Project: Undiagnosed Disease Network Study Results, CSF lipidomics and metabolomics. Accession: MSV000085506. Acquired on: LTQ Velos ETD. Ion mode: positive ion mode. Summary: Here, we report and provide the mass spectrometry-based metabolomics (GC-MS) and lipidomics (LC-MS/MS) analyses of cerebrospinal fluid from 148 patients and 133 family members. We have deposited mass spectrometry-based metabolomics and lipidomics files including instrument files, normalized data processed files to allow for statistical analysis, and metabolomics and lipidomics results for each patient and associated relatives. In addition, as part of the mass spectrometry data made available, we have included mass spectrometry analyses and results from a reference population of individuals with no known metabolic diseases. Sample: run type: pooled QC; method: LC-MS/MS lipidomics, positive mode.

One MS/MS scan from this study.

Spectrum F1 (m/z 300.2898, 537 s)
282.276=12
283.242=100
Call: Composition C18H38NO2+; not identified further. Some main peaks are unassigned, so the spectrum may be mixed.
